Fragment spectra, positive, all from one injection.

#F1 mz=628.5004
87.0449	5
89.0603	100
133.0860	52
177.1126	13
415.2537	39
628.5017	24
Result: Tentatively CCCCCCCCCCCCCCOCCOCCOCCOCCOCCOCCOCCOCCOCCO or a related isomer (C32H66O10, [M+NH4]+). RT = 388 s.
Candidates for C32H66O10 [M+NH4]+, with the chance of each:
- CCCCCCCCCCCCCCOCCOCCOCCOCCOCCOCCOCCOCCOCCO (0.66)
- none of these (0.34)
Fragment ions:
- 628.5017 = C32H70NO10+ (precursor)
- 415.2537 = C18H39O10+
- 177.1126 = C8H17O4+
- 133.0860 = C6H13O3+
- 89.0603 = C4H9O2+
- 87.0449 = C4H7O2+

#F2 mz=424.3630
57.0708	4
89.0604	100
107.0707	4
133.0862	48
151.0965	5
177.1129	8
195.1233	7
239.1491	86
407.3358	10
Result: Likely Laureth-5, CCCCCCCCCCCCOCCOCCOCCOCCOCCO or a close isomer (C22H46O6, [M+NH4]+). Class: Organooxygen compounds. RT = 391 s.
Candidates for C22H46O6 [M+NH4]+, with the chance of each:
- Laureth-5, CCCCCCCCCCCCOCCOCCOCCOCCOCCO (0.49)
- CCCCCCCCCCC(C)OCCOCCOCCOCCOCCO (0.17)
- CCCCCCCCCC(CC)OCCOCCOCCOCCOCCO (0.09)
- CCCCCCCC(CCCC)OCCOCCOCCOCCOCCO (0.04)
- none of these (0.21)
Fragment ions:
- 407.3358 = C22H47O6+
- 239.1491 = C10H23O6+
- 195.1233 = C8H19O5+
- 151.0965 = C6H15O4+
- 107.0707 = C4H11O3+
- 57.0708 = C4H9+

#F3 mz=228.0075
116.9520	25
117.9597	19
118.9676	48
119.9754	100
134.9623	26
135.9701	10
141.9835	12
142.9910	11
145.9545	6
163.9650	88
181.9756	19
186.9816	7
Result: Reads as inorganic or metal-containing ion. RT = 389 s

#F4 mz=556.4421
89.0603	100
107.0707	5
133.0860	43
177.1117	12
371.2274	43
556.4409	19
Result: Likely Octaethylene glycol monododecyl ether, CCCCCCCCCCCCOCCOCCOCCOCCOCCOCCOCCOCCO or a close isomer (C28H58O9, [M+NH4]+). Class: Organooxygen compounds. RT = 388 s.
Candidates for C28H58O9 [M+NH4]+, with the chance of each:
- Octaethylene glycol monododecyl ether, CCCCCCCCCCCCOCCOCCOCCOCCOCCOCCOCCOCCO (0.74)
- none of these (0.26)
Fragment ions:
- 556.4409 = C28H62NO9+ (precursor)
- 371.2274 = C16H35O9+
- 177.1117 = C8H17O4+
- 133.0860 = C6H13O3+
- 107.0707 = C4H11O3+
- 89.0603 = C4H9O2+

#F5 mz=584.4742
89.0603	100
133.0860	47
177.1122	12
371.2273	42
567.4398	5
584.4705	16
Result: Tentatively CCCCCCCCCCCCCCOCCOCCOCCOCCOCCOCCOCCOCCO or a related isomer (C30H62O9, [M+NH4]+). Class: Organooxygen compounds. RT = 389 s.
Candidates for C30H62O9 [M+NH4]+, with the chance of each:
- CCCCCCCCCCCCCCOCCOCCOCCOCCOCCOCCOCCOCCO (0.59)
- none of these (0.41)
Fragment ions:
- 584.4705 = C30H66NO9+ (precursor)
- 371.2273 = C16H35O9+
- 177.1122 = C8H17O4+
- 133.0860 = C6H13O3+
- 89.0603 = C4H9O2+

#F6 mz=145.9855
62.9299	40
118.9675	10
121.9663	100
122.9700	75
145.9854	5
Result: Reads as inorganic or metal-containing ion. RT = 393 s

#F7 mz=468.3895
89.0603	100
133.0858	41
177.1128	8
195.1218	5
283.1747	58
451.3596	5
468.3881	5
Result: Ion C24H54NO7+, likely [M+NH4]+ of C24H50O7; structure open. Class: Organooxygen compounds. RT = 391 s.
Candidates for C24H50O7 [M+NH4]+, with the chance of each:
- Hexaethylene glycol monododecyl ether, CCCCCCCCCCCCOCCOCCOCCOCCOCCOCCO (0.38)
- CCCCCCCCCCC(C)OCCOCCOCCOCCOCCOCCO (in silico) (0.05)
- none of these (0.57)
Fragment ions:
- 468.3881 = C24H54NO7+ (precursor)
- 283.1747 = C12H27O7+

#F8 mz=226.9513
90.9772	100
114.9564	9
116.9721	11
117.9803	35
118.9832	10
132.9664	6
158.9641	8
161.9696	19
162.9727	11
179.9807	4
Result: Reads as inorganic or metal-containing ion. RT = 392 s

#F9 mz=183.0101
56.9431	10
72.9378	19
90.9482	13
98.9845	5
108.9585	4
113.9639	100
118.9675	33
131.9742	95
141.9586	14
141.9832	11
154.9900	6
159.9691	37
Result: Reads as inorganic or metal-containing ion. RT = 393 s

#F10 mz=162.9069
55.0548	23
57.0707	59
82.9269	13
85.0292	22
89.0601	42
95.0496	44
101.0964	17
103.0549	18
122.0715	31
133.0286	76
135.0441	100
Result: No annotation. RT = 395 s

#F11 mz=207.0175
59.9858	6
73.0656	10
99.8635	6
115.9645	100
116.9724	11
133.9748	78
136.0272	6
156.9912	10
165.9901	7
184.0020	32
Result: Reads as inorganic or metal-containing ion. RT = 391 s

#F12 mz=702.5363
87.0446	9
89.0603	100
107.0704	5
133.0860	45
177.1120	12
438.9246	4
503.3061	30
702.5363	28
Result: Ion C35H76NO12+, likely [M+NH4]+ of C35H72O12; structure open. Class: Organooxygen compounds. RT = 392 s.
Candidates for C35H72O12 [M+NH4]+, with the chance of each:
- CCCCCCCCCCCCCOCCOCCOCCOCCOCCOCCOCCOCCOCCOCCOCCO (0.46)
- CC(C)CCCCCCCCCCOCCOCCOCCOCCOCCOCCOCCOCCOCCOCCOCCO (0.04)
- none of these (0.50)
Fragment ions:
- 702.5363 = C35H76NO12+ (precursor)
- 503.3061 = C22H47O12+
- 177.1120 = C8H17O4+
- 133.0860 = C6H13O3+
- 107.0704 = C4H11O3+
- 89.0603 = C4H9O2+
- 87.0446 = C4H7O2+

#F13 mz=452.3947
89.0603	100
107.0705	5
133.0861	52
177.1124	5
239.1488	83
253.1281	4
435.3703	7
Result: Likely CCCCCCCCCCCCCCOCCOCCOCCOCCOCCO or a close isomer (C24H50O6, [M+NH4]+). RT = 390 s.
Candidates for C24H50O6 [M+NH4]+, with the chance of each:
- CCCCCCCCCCCCCCOCCOCCOCCOCCOCCO (0.75)
- none of these (0.25)
Fragment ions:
- 435.3703 = C24H51O6+
- 239.1488 = C10H23O6+
- 107.0705 = C4H11O3+

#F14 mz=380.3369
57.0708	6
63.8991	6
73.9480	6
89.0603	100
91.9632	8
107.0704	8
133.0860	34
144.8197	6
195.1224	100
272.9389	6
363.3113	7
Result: Tentatively 3,6,9,12-Tetraoxatetracosan-1-ol, CCCCCCCCCCCCOCCOCCOCCOCCO or a related isomer (C20H42O5, [M+NH4]+). RT = 391 s.
Candidates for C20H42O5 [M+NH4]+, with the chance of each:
- 3,6,9,12-Tetraoxatetracosan-1-ol, CCCCCCCCCCCCOCCOCCOCCOCCO (0.68)
- 2-[2-[2-(2-dodecan-2-yloxyethoxy)ethoxy]ethoxy]ethanol, CCCCCCCCCCC(C)OCCOCCOCCOCCO (0.09)
- 2-[2-[2-(2-dodecan-3-yloxyethoxy)ethoxy]ethoxy]ethanol, CCCCCCCCCC(CC)OCCOCCOCCOCCO (0.06)
- none of these (0.17)
Fragment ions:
- 363.3113 = C20H43O5+
- 195.1224 = C8H19O5+
- 107.0704 = C4H11O3+
- 57.0708 = C4H9+

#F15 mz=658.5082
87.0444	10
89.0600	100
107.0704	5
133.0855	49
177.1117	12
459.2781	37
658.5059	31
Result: Ion C33H72NO11+, likely [M+NH4]+ of C33H68O11; structure open. RT = 394 s.
Candidates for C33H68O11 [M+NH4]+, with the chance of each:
- C13-Alcohol-10-ethoxylate, CCCCCCCCCCCCCOCCOCCOCCOCCOCCOCCOCCOCCOCCOCCO (0.23)
- CCCCCCCCCCCC(C)OCCOCCOCCOCCOCCOCCOCCOCCOCCOCCO (0.20)
- CC(C)CCCCCCCCCCOCCOCCOCCOCCOCCOCCOCCOCCOCCOCCO (0.05)
- none of these (0.52)
Fragment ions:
- 658.5059 = C33H72NO11+ (precursor)
- 177.1117 = C8H17O4+
- 133.0855 = C6H13O3+
- 107.0704 = C4H11O3+
- 89.0600 = C4H9O2+
- 87.0444 = C4H7O2+

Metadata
Organism or sample type: Solanum tuberosum
Instrument: Orbitrap
Material: tuber skin (periderm)
Extract: methanol with 1% acetic acid
Accession: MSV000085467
